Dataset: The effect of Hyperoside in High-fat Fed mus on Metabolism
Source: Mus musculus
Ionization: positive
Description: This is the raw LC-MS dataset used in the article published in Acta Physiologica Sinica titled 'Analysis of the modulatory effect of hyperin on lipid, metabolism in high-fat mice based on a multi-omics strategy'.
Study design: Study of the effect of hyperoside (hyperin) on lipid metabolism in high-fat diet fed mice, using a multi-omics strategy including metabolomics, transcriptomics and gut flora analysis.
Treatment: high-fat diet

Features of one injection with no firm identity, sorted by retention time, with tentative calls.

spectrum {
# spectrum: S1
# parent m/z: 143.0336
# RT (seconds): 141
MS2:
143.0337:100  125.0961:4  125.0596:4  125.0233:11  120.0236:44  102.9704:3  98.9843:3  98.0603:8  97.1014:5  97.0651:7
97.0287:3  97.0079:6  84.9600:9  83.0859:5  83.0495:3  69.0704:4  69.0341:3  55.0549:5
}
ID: Likely formula C6H6O4 ([M+H]+, ion C6H7O4+).

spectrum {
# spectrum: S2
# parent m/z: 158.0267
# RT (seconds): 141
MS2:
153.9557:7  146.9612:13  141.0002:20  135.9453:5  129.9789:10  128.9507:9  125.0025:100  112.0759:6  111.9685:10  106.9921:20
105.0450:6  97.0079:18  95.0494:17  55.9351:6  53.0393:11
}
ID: Tentative composition C6H8NO2S+. The call may need more than this one scan. Some main peaks are unassigned, so the spectrum may be mixed.

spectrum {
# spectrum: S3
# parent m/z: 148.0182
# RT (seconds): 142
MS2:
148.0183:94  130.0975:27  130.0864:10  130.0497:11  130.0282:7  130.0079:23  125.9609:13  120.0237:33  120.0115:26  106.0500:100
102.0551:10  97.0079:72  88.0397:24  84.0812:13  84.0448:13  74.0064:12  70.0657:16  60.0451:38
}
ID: Precursor loses H2O to 130.0079, CO to 120.0237. By mass alone: 88.0397 C3H6NO2+, 84.0448 C4H6NO+.

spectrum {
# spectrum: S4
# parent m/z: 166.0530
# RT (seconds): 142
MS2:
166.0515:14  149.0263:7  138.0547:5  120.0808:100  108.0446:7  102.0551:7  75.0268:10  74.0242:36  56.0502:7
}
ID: Tentative composition C5H12NO3S+. The call may need more than this one scan.

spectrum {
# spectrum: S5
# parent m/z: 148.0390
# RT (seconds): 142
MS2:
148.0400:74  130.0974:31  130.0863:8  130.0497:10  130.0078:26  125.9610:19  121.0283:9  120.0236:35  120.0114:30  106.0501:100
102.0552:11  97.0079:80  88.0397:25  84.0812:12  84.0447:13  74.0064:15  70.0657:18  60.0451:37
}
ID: Tentative composition C8H6NO2+.

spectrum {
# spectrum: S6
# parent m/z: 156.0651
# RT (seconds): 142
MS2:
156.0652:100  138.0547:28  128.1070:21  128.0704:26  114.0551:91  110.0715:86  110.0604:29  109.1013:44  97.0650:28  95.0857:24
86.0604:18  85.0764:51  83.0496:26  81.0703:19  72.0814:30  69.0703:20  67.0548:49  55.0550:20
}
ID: Tentative composition C7H10NO3+.
Peaks: 156.0652 = precursor; 138.0547 = C7H8NO2+ (H2O lost); 128.0704 = C6H10NO2+ (CO lost); 114.0551 = C5H8NO2+ (C2H2O lost); 110.0604 = C6H8NO+ (CH2O2 lost); 97.0650 = C6H9O+ (CHNO2 lost); 86.0604 = C4H8NO+ (C3H2O2 lost); 83.0496 = C5H7O+ (C2H3NO2 lost); 81.0703 = C6H9+ (CHNO3 lost); 72.0814 = C4H10N+ (C3O3 lost); 69.0703 = C5H9+ (C2HNO3 lost); 67.0548 = C5H7+ (C2H3NO3 lost); 55.0550 = C4H7+

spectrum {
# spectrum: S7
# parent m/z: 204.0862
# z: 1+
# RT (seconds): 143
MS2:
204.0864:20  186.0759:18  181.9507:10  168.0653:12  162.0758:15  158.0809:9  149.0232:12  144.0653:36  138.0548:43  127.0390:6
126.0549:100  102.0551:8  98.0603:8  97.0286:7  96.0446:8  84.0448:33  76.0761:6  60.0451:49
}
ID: Likely N-acetylglucosamine, CC(=O)NC1C(O)OC(CO)C(O)C1O or a close isomer (C8H15NO6, [M+H-H2O]+). Class: Organooxygen compounds.
Chance of each structure for C8H15NO6 [M+H-H2O]+: N-acetylglucosamine, CC(=O)NC1C(O)OC(CO)C(O)C1O: 22%; N-Acetyl-D-Mannosamine, CC(=O)NC(C=O)C(O)C(O)C(O)CO: 5%; not listed: 73%
Peaks: 204.0864 = precursor; 186.0759 = C8H12NO4+ (H2O lost); 168.0653 = C8H10NO3+ (2 H2O lost); 162.0758 = C6H12NO4+ (C2H2O lost); 158.0809 = C7H12NO3+ (CH2O2 lost); 144.0653 = C6H10NO3+ (C2H4O2 lost); 138.0548 = C7H8NO2+ (CH6O3 lost); 127.0390 = C6H7O3+ (C2H7NO2 lost); 126.0549 = C6H8NO2+ (C2H6O3 lost); 102.0551 = C4H8NO2+; 98.0603 = C5H8NO+; 97.0286 = C5H5O2+; 96.0446 = C5H6NO+; 84.0448 = C4H6NO+; 76.0761 = C3H10NO+; 60.0451 = C2H6NO+

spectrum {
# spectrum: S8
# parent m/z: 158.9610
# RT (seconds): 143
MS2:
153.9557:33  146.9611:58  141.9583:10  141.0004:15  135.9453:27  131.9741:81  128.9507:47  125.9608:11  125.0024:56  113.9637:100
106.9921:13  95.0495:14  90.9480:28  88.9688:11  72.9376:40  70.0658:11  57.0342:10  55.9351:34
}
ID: Reads as inorganic or metal-containing ion.

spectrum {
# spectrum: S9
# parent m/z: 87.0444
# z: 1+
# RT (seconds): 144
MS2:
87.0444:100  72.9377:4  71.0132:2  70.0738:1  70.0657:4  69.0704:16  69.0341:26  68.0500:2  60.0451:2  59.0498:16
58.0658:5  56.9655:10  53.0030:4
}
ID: Precursor loses H2O to 69.0341, CO to 59.0498. By mass alone: 71.0132 C3H3O2+.

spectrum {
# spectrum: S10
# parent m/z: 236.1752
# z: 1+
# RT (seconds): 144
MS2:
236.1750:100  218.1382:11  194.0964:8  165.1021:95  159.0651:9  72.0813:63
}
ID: Likely formula C13H21N3O ([M+H]+, ion C13H22N3O+).
Peaks: 236.1750 = precursor; 165.1021 = C9H13N2O+ (C4H9N lost); 72.0813 = C4H10N+

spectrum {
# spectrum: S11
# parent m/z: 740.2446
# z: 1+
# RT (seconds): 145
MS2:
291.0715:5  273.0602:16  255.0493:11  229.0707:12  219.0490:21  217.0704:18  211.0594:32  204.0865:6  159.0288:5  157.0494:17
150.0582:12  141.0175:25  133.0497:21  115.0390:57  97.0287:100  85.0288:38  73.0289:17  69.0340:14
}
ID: [M+NH4]+ of C26H42O23; a weak lead is O=C(O)C1OC(OC2C(O)OCC(OC3OCC(OC4OCC(O)C(O)C4O)C(OC4OCC(O)C(O)C4O)C3O)C2O)C(O)C(O)C1O or something close to it. Class: Organooxygen compounds.
Peaks: 291.0715 = C11H15O9+; 273.0602 = C11H13O8+; 255.0493 = C11H11O7+; 229.0707 = C10H13O6+; 219.0490 = C8H11O7+; 217.0704 = C9H13O6+; 211.0594 = C10H11O5+; 204.0865 = C8H14NO5+; 159.0288 = C6H7O5+; 157.0494 = C7H9O4+; 141.0175 = C6H5O4+; 133.0497 = C5H9O4+; 115.0390 = C5H7O3+; 97.0287 = C5H5O2+; 85.0288 = C4H5O2+; 73.0289 = C3H5O2+; 69.0340 = C4H5O+

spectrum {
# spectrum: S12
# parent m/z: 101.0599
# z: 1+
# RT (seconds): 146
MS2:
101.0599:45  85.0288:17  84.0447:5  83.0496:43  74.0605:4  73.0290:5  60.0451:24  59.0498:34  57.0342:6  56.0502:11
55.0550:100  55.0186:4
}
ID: Likely 5-valerolactone, O=C1CCCCO1 or a close isomer (C5H8O2, [M+H]+). Class: Lactones.
Chance of each structure for C5H8O2 [M+H]+: 5-valerolactone, O=C1CCCCO1: 48%; Gamma-Valerolactone, CC1CCC(=O)O1: 4%; not listed: 48%
Peaks: 101.0599 = precursor; 85.0288 = C4H5O2+ (CH4 lost); 83.0496 = C5H7O+ (H2O lost); 73.0290 = C3H5O2+ (C2H4 lost); 59.0498 = C3H7O+ (C2H2O lost); 57.0342 = C3H5O+ (C2H4O lost); 55.0550 = C4H7+ (CH2O2 lost); 55.0186 = C3H3O+ (C2H6O lost)

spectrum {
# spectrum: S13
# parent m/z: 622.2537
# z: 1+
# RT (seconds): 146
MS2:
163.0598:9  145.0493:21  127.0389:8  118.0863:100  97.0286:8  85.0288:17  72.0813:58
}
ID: By mass alone: 163.0598 C6H11O5+, 145.0493 C6H9O4+, 127.0389 C6H7O3+, 118.0863 C5H12NO2+, 97.0286 C5H5O2+, 85.0288 C4H5O2+.

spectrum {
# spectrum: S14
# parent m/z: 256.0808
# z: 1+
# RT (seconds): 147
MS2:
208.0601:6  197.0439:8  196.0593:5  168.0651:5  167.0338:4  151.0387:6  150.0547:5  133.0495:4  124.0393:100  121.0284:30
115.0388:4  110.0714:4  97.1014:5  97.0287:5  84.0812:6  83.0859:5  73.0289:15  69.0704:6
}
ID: Tentatively ribosylnicotinic acid, O=C([O-])c1ccc[n+](C2OC(CO)C(O)C2O)c1 (C11H13NO6, [M+H]+).
Chance of each structure for C11H13NO6 [M+H]+: ribosylnicotinic acid, O=C([O-])c1ccc[n+](C2OC(CO)C(O)C2O)c1: 69%; O=C([O-])c1ccc[n+](C2OCC(O)C(O)C2O)c1: 10%; not listed: 21%
Peaks: 208.0601 = C10H10NO4+ (CH4O2 lost); 197.0439 = C9H9O5+ (C2H5NO lost); 168.0651 = C8H10NO3+ (C3H4O3 lost); 167.0338 = C8H7O4+ (C3H7NO2 lost); 151.0387 = C8H7O3+; 150.0547 = C8H8NO2+; 133.0495 = C5H9O4+; 124.0393 = C6H6NO2+; 121.0284 = C7H5O2+; 115.0388 = C5H7O3+; 97.0287 = C5H5O2+; 84.0812 = C5H10N+; 83.0859 = C6H11+; 73.0289 = C3H5O2+; 69.0704 = C5H9+

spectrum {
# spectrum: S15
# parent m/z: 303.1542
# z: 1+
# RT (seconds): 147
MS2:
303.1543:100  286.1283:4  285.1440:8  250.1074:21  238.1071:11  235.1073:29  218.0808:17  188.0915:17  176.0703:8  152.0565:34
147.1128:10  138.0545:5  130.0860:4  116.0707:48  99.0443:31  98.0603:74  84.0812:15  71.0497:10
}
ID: Tentatively Mycosporine glutaminol, COC1=C(NC(CO)CCC(N)=O)CC(O)(CO)CC1=O (C13H22N2O6, [M+H]+). Class: Carboxylic acids and derivatives.
Chance of each structure for C13H22N2O6 [M+H]+: Mycosporine glutaminol, COC1=C(NC(CO)CCC(N)=O)CC(O)(CO)CC1=O: 61%; Mycosporine-ornithine, COC1=C(NCCCC(N)C(=O)O)CC(O)(CO)CC1=O: 7%; not listed: 32%
Peaks: 303.1543 = precursor; 286.1283 = C13H20NO6+ (NH3 lost); 285.1440 = C13H21N2O5+ (H2O lost); 250.1074 = C13H16NO4+ (2 H2O + NH3 lost); 238.1071 = C12H16NO4+ (CH7NO2 lost); 235.1073 = C12H15N2O3+ (CH8O3 lost); 218.0808 = C12H12NO3+ (CH11NO3 lost); 188.0915 = C8H14NO4+; 176.0703 = C10H10NO2+; 147.1128 = C6H15N2O2+; 138.0545 = C7H8NO2+; 130.0860 = C6H12NO2+; 116.0707 = C5H10NO2+; 99.0443 = C5H7O2+; 98.0603 = C5H8NO+; 84.0812 = C5H10N+; 71.0497 = C4H7O+

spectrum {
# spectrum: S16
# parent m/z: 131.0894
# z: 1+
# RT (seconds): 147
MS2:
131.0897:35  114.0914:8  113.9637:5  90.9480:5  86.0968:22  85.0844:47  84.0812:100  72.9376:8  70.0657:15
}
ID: The ion is C6H12NO2+. What was isolated is the M+1 isotope of that ion.

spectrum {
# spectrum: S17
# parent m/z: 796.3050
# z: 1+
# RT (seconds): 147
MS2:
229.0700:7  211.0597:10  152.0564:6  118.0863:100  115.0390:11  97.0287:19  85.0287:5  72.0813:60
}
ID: By mass alone: 118.0863 C5H12NO2+, 115.0390 C5H7O3+, 97.0287 C5H5O2+.

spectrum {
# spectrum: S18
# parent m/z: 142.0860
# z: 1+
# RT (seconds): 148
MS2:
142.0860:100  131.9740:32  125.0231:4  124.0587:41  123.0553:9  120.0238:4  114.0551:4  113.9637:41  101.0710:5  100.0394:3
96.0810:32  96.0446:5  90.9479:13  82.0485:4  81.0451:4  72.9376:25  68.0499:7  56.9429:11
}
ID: The ion is C7H12NO2+. May be an in-source fragment. Some main peaks are unassigned, so the spectrum may be mixed.

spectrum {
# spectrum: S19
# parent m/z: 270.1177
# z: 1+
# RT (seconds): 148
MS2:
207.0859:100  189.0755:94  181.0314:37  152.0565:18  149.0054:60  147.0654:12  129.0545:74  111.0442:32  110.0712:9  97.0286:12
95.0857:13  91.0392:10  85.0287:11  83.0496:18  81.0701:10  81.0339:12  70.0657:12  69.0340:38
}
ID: Tentative composition C9H20NO8+.
Peaks: 207.0859 = C8H15O6+ (CH5NO2 lost); 189.0755 = C8H13O5+ (CH7NO3 lost); 147.0654 = C6H11O4+; 129.0545 = C6H9O3+; 111.0442 = C6H7O2+; 97.0286 = C5H5O2+; 95.0857 = C7H11+; 91.0392 = C3H7O3+; 85.0287 = C4H5O2+; 83.0496 = C5H7O+; 81.0701 = C6H9+; 81.0339 = C5H5O+; 70.0657 = C4H8N+; 69.0340 = C4H5O+

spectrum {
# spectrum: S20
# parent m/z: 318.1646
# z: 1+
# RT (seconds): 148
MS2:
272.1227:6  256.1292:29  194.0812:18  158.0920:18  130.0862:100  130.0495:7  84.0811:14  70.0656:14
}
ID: By mass alone: 158.0920 C6H12N3O2+, 130.0862 C6H12NO2+, 130.0495 C5H8NO3+, 84.0811 C5H10N+, 70.0656 C4H8N+. Formula candidates: C15H29NO2PS+ (50% of fragment height); C13H24N3O6+ (84% of fragment height).

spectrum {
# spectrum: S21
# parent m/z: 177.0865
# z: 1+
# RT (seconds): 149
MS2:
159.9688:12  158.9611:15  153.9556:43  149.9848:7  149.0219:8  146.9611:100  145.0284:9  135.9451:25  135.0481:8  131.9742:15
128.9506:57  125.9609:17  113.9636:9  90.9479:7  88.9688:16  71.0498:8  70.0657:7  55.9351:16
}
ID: Reads as inorganic or metal-containing ion.

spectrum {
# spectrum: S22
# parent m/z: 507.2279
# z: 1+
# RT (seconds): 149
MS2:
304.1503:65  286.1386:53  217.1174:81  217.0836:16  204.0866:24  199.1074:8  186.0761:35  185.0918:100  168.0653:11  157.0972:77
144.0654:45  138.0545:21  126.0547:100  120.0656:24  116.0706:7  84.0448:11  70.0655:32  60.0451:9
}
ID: Tentative composition C20H35N4O11+.
Chance of each structure for C20H34N4O11 [M+H]+: COC(=O)C(CCC(N)=O)NC(=O)C(C)NC(=O)C(C)OC1C(O)C(CO)OC(O)C1NC(C)=O: 5%; CC(=O)NC1C(OC(C)C(NC(=O)C2CCCN2C(=O)C(N)CO)C(=O)O)OC(CO)C(O)C1O (in silico): 3%; CC(=O)NC1C(OCC(N)C(=O)N2CCCC2C(=O)NC(C(=O)O)C(C)O)OC(CO)C(O)C1O (in silico): 3%; not listed: 89%
Peaks: 304.1503 = C12H22N3O6+; 217.1174 = C9H17N2O4+; 217.0836 = C11H11N3O2+•; 204.0866 = C8H14NO5+; 199.1074 = C9H15N2O3+; 186.0761 = C8H12NO4+; 185.0918 = C8H13N2O3+; 168.0653 = C8H10NO3+; 157.0972 = C7H13N2O2+; 144.0654 = C6H10NO3+; 138.0545 = C7H8NO2+; 126.0547 = C6H8NO2+; 120.0656 = C4H10NO3+; 116.0706 = C5H10NO2+; 84.0448 = C4H6NO+; 70.0655 = C4H8N+; 60.0451 = C2H6NO+

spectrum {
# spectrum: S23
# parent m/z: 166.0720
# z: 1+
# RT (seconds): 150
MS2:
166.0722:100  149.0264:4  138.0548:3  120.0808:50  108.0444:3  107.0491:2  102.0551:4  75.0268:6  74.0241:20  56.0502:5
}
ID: Tentative composition C6H8N5O+. The call may need more than this one scan.

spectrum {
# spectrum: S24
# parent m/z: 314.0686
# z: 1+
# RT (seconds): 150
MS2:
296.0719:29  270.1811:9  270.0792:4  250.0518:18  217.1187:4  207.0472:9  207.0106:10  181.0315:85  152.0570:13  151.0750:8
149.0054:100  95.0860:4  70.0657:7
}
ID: Tentative composition C13H16NO6S+.
Peaks: 270.0792 = C12H16NO4S+ (CO2 lost); 207.0472 = C11H11O2S+; 207.0106 = C10H7O3S+; 181.0315 = C9H9O2S+; 151.0750 = C9H11O2+; 149.0054 = C8H5OS+; 95.0860 = C7H11+; 70.0657 = C4H8N+

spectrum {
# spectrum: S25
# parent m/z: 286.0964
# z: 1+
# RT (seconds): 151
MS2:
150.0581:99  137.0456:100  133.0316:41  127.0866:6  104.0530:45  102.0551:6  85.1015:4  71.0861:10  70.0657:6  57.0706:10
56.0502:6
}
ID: By mass alone: 137.0456 C5H5N4O+, 127.0866 C6H11N2O+, 102.0551 C4H8NO2+. Formula candidates: C10H16N5O3S+ (80% of fragment height).
